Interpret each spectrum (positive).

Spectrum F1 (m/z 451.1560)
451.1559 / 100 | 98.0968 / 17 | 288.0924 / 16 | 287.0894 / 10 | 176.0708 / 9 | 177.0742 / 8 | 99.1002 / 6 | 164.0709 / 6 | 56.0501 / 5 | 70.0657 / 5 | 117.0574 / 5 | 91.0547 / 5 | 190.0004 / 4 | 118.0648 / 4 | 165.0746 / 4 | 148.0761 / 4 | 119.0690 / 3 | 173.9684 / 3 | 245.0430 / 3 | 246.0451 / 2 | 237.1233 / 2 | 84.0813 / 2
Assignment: Fragments with one fitting formula: 98.0968 C6H12N+, 91.0547 C7H7+, 84.0813 C5H10N+, 70.0657 C4H8N+, 56.0501 C3H6N+. Retention 62 s. Energy setting: 57.

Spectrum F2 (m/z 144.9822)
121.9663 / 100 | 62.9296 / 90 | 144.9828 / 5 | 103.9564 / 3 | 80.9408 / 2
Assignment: Likely inorganic or metal-containing ion. Retention 62 s. Energy setting: 57.

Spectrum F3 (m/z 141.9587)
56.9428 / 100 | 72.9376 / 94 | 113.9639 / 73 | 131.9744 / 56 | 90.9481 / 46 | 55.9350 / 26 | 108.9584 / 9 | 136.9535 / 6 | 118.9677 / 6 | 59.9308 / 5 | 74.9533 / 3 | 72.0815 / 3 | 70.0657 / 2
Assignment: Likely inorganic or metal-containing ion. Retention 62 s. Energy setting: 57.

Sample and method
Acquired on: Thermo Q Exactive HF hybrid Orbitrap
Sample: treatment: Aripiprazole; medium: Brain Heart Infusion; run type: medium control; material: bacterial growth medium; dose: 20 µM
Study: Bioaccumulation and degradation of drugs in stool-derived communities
